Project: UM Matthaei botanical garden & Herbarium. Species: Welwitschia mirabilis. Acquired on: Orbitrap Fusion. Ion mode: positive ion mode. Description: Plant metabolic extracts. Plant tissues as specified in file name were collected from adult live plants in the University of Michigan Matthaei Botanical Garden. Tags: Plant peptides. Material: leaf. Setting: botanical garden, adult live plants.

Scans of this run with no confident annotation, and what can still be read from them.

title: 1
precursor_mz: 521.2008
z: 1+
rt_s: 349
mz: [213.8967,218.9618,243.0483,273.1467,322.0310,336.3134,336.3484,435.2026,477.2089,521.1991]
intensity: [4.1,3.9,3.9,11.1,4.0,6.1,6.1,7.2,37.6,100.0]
assignment: [null,null,"C8H12NaO7+","C15H22NaO3+","C12H11NaO9+•",null,null,"C23H31O8+ loss of CH3NaO3","C23H34NaO9+ loss of CO2","C24H34NaO11+ (precursor)"]
Annotation: Ion formula probably C24H34NaO11+. Confidence 0.81.

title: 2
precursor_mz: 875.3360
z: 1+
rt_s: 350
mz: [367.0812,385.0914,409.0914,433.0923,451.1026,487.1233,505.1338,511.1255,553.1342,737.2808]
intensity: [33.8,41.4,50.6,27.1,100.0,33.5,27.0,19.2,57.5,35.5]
assignment: [null,"C20H17O8+",null,null,null,null,null,null,null,null]
Annotation: Ion formula probably C44H51N4O15+. Another ion of the same compound would help confirm this. Confidence 0.51.

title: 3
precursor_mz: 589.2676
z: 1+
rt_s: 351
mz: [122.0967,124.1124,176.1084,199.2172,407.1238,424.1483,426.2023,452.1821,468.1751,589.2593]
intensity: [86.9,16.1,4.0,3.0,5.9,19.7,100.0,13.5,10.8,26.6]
assignment: ["C8H12N+","C8H14N+",null,null,"C22H19N2O6+ loss of C10H18N2O",null,"C23H28N3O5+ loss of C9H9NO2","C24H26N3O6+ loss of C8H11NO","C24H26N3O7+ loss of C8H11N","C32H37N4O7+ (precursor)"]
Annotation: Ion formula probably C32H37N4O7+. Confidence 0.57.

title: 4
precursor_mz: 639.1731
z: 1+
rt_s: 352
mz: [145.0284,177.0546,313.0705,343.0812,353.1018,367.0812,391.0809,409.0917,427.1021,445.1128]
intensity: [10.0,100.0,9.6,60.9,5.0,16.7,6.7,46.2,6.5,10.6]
assignment: ["C9H5O2+","C10H9O3+","C17H13O6+","C18H15O7+","C20H17O6+","C20H15O7+","C22H15O7+","C22H17O8+","C22H19O9+","C22H21O10+ loss of C10H10O4"]
Annotation: Tentatively Isoscoparin 2''-O-ferulate, COc1cc(C=CC(=O)OC2C(c3c(O)cc4oc(-c5ccc(O)c(OC)c5)cc(=O)c4c3O)OC(CO)C(O)C2O)ccc1O or a related isomer (C32H30O14, [M+H]+). Class: Flavonoids. Confidence 0.52.
Ranked candidates for C32H30O14 [M+H]+: Isoscoparin 2''-O-ferulate, COc1cc(C=CC(=O)OC2C(c3c(O)cc4oc(-c5ccc(O)c(OC)c5)cc(=O)c4c3O)OC(CO)C(O)C2O)ccc1O (0.10); COc1cc(C=CC(=O)OCC2OC(c3c(O)cc4oc(-c5ccc(O)c(OC)c5)cc(=O)c4c3O)C(O)C(O)C2O)ccc1O (in silico) (0.03); other (0.87)

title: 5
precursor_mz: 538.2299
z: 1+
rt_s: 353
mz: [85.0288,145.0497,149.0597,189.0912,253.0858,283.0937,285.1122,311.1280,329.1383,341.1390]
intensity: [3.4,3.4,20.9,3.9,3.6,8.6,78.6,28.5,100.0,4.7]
assignment: [null,null,"C9H9O2+",null,null,null,"C17H17O4+","C19H19O4+","C19H21O5+","C20H21O5+ loss of C6H15NO6"]
Annotation: Tentatively COc1cc(CCCO)cc2c1OC(c1ccc3c(c1)OCO3)C2COC1OC(CO)C(O)C(O)C1O or a related isomer (C26H32O11, [M+NH4]+). Class: 2-arylbenzofuran flavonoids. Confidence 0.52.
Ranked candidates for C26H32O11 [M+NH4]+: COc1cc(CCCO)cc2c1OC(c1ccc3c(c1)OCO3)C2COC1OC(CO)C(O)C(O)C1O (0.32); other (0.68)

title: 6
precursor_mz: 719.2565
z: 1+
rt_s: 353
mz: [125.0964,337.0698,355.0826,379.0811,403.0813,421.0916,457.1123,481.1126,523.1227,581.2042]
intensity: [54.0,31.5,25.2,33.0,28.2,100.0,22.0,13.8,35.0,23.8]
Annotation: Fragments with one fitting formula: 125.0964 C8H13O+.

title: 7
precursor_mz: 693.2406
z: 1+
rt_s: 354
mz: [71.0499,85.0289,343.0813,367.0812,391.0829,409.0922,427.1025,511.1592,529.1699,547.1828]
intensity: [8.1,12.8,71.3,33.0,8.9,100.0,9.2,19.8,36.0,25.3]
assignment: ["C4H7O+","C4H5O2+","C18H15O7+","C20H15O7+",null,"C22H17O8+","C22H19O9+","C27H27O10+ loss of C6H14O6","C27H29O11+ loss of C6H12O5","C27H31O12+ loss of C6H10O4"]
Annotation: Ion C33H41O16+, likely [M+H]+ of C33H40O16; structure open. Class: Flavonoids. Confidence 0.79.

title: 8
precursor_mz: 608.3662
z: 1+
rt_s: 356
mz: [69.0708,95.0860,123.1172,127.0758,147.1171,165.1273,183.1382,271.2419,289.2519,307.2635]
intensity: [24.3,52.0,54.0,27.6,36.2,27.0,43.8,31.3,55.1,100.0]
assignment: ["C5H9+","C7H11+","C9H15+","C7H11O2+","C11H15+","C11H17O+","C11H19O2+","C20H31+","C20H33O+","C20H35O2+"]
Annotation: Ion formula probably C29H54NO12+. Confidence 0.56.

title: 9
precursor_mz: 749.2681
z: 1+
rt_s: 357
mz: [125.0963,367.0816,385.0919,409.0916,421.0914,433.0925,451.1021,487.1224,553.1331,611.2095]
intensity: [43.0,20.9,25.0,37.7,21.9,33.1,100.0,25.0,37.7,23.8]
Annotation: Fragments with one fitting formula: 125.0963 C8H13O+.

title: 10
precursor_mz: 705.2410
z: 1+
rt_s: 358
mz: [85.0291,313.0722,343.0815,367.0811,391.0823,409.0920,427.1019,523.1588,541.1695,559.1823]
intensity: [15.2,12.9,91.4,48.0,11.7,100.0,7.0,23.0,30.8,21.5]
assignment: ["C4H5O2+","C17H13O6+","C18H15O7+","C20H15O7+","C22H15O7+","C22H17O8+","C22H19O9+","C28H27O10+ loss of C6H14O6","C28H29O11+ loss of C6H12O5","C28H31O12+ loss of C6H10O4"]
Annotation: Ion C34H41O16+, likely [M+H]+ of C34H40O16; structure open. Confidence 0.73.

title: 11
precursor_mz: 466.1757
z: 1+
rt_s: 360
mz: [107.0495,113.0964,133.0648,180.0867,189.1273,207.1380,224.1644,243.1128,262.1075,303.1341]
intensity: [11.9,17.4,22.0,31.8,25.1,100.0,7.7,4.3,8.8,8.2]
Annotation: Fragments with one fitting formula: 113.0964 C7H13O+, 107.0495 C7H7O+.

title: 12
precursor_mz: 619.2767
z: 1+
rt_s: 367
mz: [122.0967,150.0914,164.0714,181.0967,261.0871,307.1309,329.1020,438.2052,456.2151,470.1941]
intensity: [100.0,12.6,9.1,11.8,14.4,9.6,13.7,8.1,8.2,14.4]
assignment: ["C8H12N+","C9H12NO+","C9H10NO2+","C9H13N2O2+","C13H13N2O4+",null,null,null,null,null]
Annotation: Ion C33H39N4O8+, likely [M+H]+ of C33H38N4O8; structure open. Confidence 0.74.

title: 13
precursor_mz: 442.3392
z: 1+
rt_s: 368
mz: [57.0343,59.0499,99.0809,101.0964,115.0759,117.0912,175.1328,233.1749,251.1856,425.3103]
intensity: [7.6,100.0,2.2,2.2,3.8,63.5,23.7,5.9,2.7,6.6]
assignment: ["C3H5O+","C3H7O+",null,null,null,"C6H13O2+","C9H19O3+","C12H25O4+",null,"C21H45O8+ loss of NH3"]
Annotation: Likely PPG (7), CC(O)COC(C)COC(C)COC(C)COC(C)COC(C)COC(C)CO (C21H44O8, [M+NH4]+). Confidence 0.86.
Ranked candidates for C21H44O8 [M+NH4]+: PPG (7), CC(O)COC(C)COC(C)COC(C)COC(C)COC(C)COC(C)CO (0.86); CC(O)COCC(C)OCC(C)OCC(C)OCC(C)OCC(C)OCC(C)O (0.03); other (0.11)

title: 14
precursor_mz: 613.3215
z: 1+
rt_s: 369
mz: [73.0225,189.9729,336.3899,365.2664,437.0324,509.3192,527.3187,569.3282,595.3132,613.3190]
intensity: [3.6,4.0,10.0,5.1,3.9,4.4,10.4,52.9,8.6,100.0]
assignment: [null,null,null,"C20H38NaO4+",null,null,"C26H48NaO9+ loss of C3H2O3","C28H50NaO10+ loss of CO2",null,"C29H50NaO12+ (precursor)"]
Annotation: Ion C29H50NaO12+, likely [M+Na]+ of C29H50O12; structure open. This scan alone may not settle the call. Confidence 0.70.

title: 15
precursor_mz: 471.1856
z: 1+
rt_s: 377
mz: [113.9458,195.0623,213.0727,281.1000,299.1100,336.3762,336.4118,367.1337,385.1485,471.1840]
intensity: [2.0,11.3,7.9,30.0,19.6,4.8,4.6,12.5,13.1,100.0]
assignment: [null,"C8H12NaO4+","C8H14NaO5+","C12H18NaO6+ loss of C8H14O5","C12H20NaO7+ loss of C8H12O4",null,null,null,null,"C20H32NaO11+ (precursor)"]
Annotation: Likely CC(O)CC(=O)OC(C)CC(=O)OC(C)CC(=O)OC(C)CC(=O)OC(C)CC(=O)O (C20H32O11, [M+Na]+). Confidence 0.78.
Ranked candidates for C20H32O11 [M+Na]+: CC(O)CC(=O)OC(C)CC(=O)OC(C)CC(=O)OC(C)CC(=O)OC(C)CC(=O)O (0.78); other (0.22)
